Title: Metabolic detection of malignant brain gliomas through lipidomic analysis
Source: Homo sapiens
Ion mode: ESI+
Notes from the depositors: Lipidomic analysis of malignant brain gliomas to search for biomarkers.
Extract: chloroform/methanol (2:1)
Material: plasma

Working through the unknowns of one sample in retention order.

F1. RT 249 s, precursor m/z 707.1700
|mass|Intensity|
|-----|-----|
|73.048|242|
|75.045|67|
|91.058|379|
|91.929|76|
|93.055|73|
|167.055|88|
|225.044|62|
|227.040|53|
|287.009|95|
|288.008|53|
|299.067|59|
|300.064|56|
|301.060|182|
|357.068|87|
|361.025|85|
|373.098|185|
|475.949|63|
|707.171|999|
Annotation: By mass alone: 93.055 C3H9O3+, 75.045 C3H7O2+. No formula scored well. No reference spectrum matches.

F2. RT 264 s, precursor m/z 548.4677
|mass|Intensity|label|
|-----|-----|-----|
|57.071|17||
|59.061|131||
|60.081|15||
|74.097|23||
|80.949|13||
|83.086|13||
|85.102|116|C6H13+|
|88.113|241|C5H14N+|
|91.930|12||
|93.009|13||
|102.128|999|C6H16N+|
|103.132|23||
|114.876|12||
|119.086|22||
|325.059|16||
|437.188|29||
|493.248|16||
|548.465|146|C32H63NNaO4+ (precursor)|
Annotation: Ion formula probably C32H63NNaO4+. Another ion of the same compound would help confirm this.

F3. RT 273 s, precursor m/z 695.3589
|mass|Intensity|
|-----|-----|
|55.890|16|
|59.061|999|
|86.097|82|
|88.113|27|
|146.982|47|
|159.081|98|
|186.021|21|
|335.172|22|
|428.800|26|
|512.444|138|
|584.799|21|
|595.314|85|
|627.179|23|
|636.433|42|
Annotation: By mass alone: 86.097 C5H12N+, 59.061 C2H7N2+. No formula scored well. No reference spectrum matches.

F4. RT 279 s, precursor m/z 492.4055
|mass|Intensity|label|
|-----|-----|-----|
|57.071|946|C4H9+|
|58.074|27||
|59.061|37||
|60.081|19||
|67.055|115|C5H7+|
|71.086|67|C5H11+|
|85.102|163|C6H13+|
|88.113|19||
|102.128|823||
|109.102|251|C8H13+|
|127.112|999|C8H15O+|
|149.024|80|C8H5O3+|
|193.001|19||
|327.253|914|C19H35O4+|
|328.255|30||
|329.260|30||
|330.262|31||
|349.235|726||
Annotation: Ion formula probably C30H54NO4+. Class: Benzene and substituted derivatives. A better scan would help confirm this.

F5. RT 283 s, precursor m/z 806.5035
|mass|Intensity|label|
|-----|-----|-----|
|80.949|14||
|152.007|621|C3H3N3NaO3+|
|184.074|12||
|203.143|110|C14H19O+|
|204.147|10||
|219.174|999|C15H23O+|
|220.178|193||
|221.181|73||
|241.156|247||
|370.174|397|C18H25N3NaO4+|
|371.180|40||
|588.343|106||
|589.345|12||
|806.508|890|C48H69N3NaO6+ (precursor)|
Annotation: [M+Na]+ of C48H69N3O6; best candidate, uncertain: Irganox 3114, CC(C)(C)c1cc(Cn2c(=O)n(Cc3cc(C(C)(C)C)c(O)c(C(C)(C)C)c3)c(=O)n(Cc3cc(C(C)(C)C)c(O)c(C(C)(C)C)c3)c2=O)cc(C(C)(C)C)c1O. Class: Benzene and substituted derivatives.
Ranked candidates for C48H69N3O6 [M+Na]+: 0.69 Irganox 3114, CC(C)(C)c1cc(Cn2c(=O)n(Cc3cc(C(C)(C)C)c(O)c(C(C)(C)C)c3)c(=O)n(Cc3cc(C(C)(C)C)c(O)c(C(C)(C)C)c3)c2=O)cc(C(C)(C)C)c1O; 0.31 something else

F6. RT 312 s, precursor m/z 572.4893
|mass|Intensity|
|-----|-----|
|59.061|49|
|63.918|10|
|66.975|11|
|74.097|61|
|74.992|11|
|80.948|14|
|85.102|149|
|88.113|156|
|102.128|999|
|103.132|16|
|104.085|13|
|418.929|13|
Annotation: By mass alone: 102.128 C6H16N+, 88.113 C5H14N+, 85.102 C6H13+, 74.097 C4H12N+. Candidate ion formulas, none certain: C33H66NO6+ 0.70. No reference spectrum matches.

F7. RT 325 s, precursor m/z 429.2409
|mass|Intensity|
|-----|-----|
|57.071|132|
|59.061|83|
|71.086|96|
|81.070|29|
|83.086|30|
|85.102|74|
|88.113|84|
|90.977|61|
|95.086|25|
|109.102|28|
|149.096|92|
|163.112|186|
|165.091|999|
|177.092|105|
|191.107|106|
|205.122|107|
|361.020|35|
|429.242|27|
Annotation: By mass alone: 88.113 C5H14N+, 85.102 C6H13+, 71.086 C5H11+, 59.061 C2H7N2+, 57.071 C4H9+. Candidate ion formulas, none certain: C21H37N2O5S+ 0.15; C24H34ClN4O+ 0.08. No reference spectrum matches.

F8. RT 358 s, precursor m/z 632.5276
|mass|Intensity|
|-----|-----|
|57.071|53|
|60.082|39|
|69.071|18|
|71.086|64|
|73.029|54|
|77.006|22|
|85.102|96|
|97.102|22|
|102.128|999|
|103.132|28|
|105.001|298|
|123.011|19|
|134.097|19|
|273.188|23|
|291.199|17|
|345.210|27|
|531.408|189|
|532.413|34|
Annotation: By mass alone: 102.128 C6H16N+, 85.102 C6H13+, 73.029 C3H5O2+, 71.086 C5H11+, 57.071 C4H9+. Candidate ion formulas, none certain: C36H74NO5S+ 0.11. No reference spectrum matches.

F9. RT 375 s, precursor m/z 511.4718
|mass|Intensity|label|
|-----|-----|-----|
|57.071|863|C4H9+|
|69.071|65|C5H9+|
|70.066|87||
|71.086|985|C5H11+|
|83.050|84|C5H7O+|
|85.102|658|C6H13+|
|88.076|188||
|99.117|103|C7H15+|
|101.060|362|C5H9O2+|
|102.092|125||
|111.045|320|C6H7O2+|
|129.055|428|C6H9O3+|
|147.065|271|C6H11O4+|
|256.263|999||
|274.274|95||
|283.263|949|C18H35O2+|
|311.258|313|C19H35O3+|
|329.268|72|C19H37O4+|
Annotation: Ion formula C32H63O4+; adduct and structure open.

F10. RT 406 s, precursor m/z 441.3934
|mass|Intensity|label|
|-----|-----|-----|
|57.071|316|C4H9+|
|59.061|999||
|71.086|432|C5H11+|
|74.097|36||
|82.070|32||
|83.050|45|C5H7O+|
|85.102|211|C6H13+|
|87.045|46|C4H7O2+|
|88.113|77||
|91.873|35||
|97.989|44||
|101.060|376|C5H9O2+|
|111.045|337|C6H7O2+|
|129.055|471|C6H9O3+|
|146.167|34||
|147.065|306|C6H11O4+|
|241.180|60|C14H25O3+|
|311.257|44|C19H35O3+|
Annotation: Likely formula C27H52O4 ([M+H]+, ion C27H53O4+). Class: Fatty Acyls.
Ranked candidates for C27H52O4 [M+H]+: 0.14 CCCCCCCCCCCCCOC(=O)CCCCC(=O)OCCCCCCCC (in silico); 0.86 something else

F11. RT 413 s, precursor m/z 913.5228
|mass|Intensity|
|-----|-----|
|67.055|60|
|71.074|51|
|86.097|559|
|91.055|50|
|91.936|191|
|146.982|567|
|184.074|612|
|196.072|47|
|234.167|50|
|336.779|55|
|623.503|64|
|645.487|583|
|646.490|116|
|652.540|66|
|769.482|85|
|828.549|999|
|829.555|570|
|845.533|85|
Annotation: By mass alone: 86.097 C5H12N+, 67.055 C5H7+. No formula scored well. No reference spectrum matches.

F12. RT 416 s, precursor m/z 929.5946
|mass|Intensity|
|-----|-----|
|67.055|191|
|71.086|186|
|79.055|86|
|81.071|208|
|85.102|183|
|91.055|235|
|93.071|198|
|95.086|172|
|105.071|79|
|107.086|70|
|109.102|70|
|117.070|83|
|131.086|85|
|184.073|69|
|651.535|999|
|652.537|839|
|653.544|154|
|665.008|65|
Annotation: Ion formula probably C49H87NO13P+. What was isolated is the M+1 isotope of that ion.

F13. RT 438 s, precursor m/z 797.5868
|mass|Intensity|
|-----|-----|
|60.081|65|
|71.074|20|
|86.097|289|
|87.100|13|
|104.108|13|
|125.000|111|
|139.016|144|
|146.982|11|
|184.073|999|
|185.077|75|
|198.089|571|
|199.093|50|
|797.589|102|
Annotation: Ion formula probably C45H83NO8P+.

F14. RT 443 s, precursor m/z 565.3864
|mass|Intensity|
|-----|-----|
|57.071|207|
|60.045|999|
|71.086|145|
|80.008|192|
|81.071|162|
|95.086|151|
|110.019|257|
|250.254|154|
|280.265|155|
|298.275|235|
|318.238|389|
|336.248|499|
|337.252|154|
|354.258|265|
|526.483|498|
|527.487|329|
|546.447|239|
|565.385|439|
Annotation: Ion formula C31H58KO6+; adduct and structure open. Another ion of the same compound would help confirm this.

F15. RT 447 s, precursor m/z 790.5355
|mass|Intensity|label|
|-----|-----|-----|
|60.082|36||
|67.055|79|C5H7+|
|69.071|57|C5H9+|
|79.055|64|C6H7+|
|81.071|82|C6H9+|
|86.097|177|C5H12N+|
|91.055|78|C7H7+|
|93.070|65|C7H9+|
|95.086|74|C7H11+|
|105.070|52|C8H9+|
|117.070|37||
|119.086|40|C9H11+|
|121.101|39||
|125.000|97|C2H6O4P+|
|184.074|999|C5H15NO4P+|
|649.520|437||
|650.522|122||
|732.556|42||
Annotation: Ion formula probably C45H77NO8P+.

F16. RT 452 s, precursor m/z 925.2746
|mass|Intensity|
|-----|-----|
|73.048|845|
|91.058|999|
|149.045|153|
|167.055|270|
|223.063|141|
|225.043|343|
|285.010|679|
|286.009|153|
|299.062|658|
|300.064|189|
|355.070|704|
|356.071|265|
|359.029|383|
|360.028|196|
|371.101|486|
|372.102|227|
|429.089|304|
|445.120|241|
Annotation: Reads as siloxane background ion.

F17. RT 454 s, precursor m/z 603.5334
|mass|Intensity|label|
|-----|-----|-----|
|57.071|152|C4H9+|
|67.055|274|C5H7+|
|69.071|146|C5H9+|
|71.086|204|C5H11+|
|79.055|65|C6H7+|
|81.071|367|C6H9+|
|83.086|138|C6H11+|
|85.102|115|C6H13+|
|93.071|53|C7H9+|
|95.086|386|C7H11+|
|97.102|33|C7H13+|
|109.102|137|C8H13+|
|123.117|64|C9H15+|
|278.913|26||
|413.889|29||
|444.425|28||
|479.903|30||
|603.535|999|C39H71O4+ (precursor)|
Annotation: Likely formula C39H72O5 ([M+H-H2O]+, ion C39H71O4+). Class: Glycerolipids.

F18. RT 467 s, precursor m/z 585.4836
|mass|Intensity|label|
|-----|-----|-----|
|59.061|999|C2H7N2+|
|74.097|45|C4H12N+|
|88.113|105|C5H14N+|
|94.066|11||
|280.264|53|C18H34NO+|
|548.464|129||
|549.468|63||
Annotation: Ion formula probably C33H65N2O6+. Another ion of the same compound would help confirm this.

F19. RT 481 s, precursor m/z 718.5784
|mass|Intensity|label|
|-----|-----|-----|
|57.071|78|C4H9+|
|59.061|257||
|67.055|142|C5H7+|
|71.086|88|C5H11+|
|81.071|169|C6H9+|
|83.086|56|C6H11+|
|85.102|42|C6H13+|
|86.097|186|C5H12N+|
|93.071|40|C7H9+|
|95.086|144|C7H11+|
|109.101|75|C8H13+|
|125.000|87|C2H6O4P+|
|184.073|999|C5H15NO4P+|
|575.506|50|C37H67O4+|
|576.508|583||
|577.510|297||
|578.515|42||
|718.576|210|C40H81NO7P+ (precursor)|
Annotation: Likely formula C40H80NO7P ([M+H]+, ion C40H81NO7P+). A better scan would help confirm this.

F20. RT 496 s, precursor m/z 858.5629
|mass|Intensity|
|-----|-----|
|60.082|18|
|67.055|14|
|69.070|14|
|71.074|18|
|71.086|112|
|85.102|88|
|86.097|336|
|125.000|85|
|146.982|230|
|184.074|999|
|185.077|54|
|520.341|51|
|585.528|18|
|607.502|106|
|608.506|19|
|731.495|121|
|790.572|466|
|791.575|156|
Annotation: By mass alone: 86.097 C5H12N+, 85.102 C6H13+, 71.086 C5H11+. No formula scored well. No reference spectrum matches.

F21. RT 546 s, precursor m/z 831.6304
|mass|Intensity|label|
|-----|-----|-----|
|67.055|70|C5H7+|
|71.074|109||
|71.086|28||
|81.071|33||
|86.097|775|C5H12N+|
|93.070|37|C7H9+|
|95.086|82|C7H11+|
|105.070|27||
|146.982|909|C2H5NaO4P+|
|184.073|120||
|341.305|31||
|608.575|34||
|648.569|916||
|649.515|123||
|649.576|166||
|772.559|317||
|773.510|145||
|831.634|999|C47H89N2NaO6P+ (precursor)|
Annotation: Ion formula C47H89N2NaO6P+; adduct and structure open.

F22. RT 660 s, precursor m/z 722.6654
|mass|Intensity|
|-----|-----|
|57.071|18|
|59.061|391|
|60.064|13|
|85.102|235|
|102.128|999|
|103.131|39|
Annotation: By mass alone: 102.128 C6H16N+, 85.102 C6H13+, 59.061 C2H7N2+. No formula scored well. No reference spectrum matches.

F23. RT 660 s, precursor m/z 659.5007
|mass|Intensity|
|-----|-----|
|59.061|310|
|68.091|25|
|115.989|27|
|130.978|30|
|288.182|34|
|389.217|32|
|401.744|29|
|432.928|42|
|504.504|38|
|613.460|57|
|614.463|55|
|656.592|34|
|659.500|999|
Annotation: Ion formula probably C39H72KO5+. Another ion of the same compound would help confirm this.

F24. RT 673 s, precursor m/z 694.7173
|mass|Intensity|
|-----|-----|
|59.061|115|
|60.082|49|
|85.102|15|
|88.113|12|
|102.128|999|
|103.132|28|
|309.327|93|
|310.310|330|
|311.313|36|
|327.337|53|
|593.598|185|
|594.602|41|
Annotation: By mass alone: 102.128 C6H16N+, 59.061 C2H7N2+. No formula scored well. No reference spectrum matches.

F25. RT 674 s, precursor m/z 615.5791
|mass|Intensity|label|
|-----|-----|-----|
|57.071|14|C4H9+|
|59.061|97|C2H7N2+|
|67.055|9|C5H7+|
|71.086|18|C5H11+|
|81.071|15|C6H9+|
|82.020|8||
|82.066|11|C5H8N+|
|88.113|76|C5H14N+|
|109.054|9||
|109.101|8|C8H13+|
|250.253|163|C17H32N+|
|264.271|54|C18H34N+|
|268.264|13|C17H34NO+|
|297.683|9||
|421.266|10||
|482.495|13|C31H64NO2+|
|615.581|999|C38H76N2NaO2+ (precursor)|
Annotation: [M+Na]+ of C38H76N2O2; a weak lead is CCCCCCCCCCCCCCCCCC(=O)NCCNC(=O)CCCCCCCCCCCCCCCCC or something close to it. Another ion of the same compound would help confirm this.
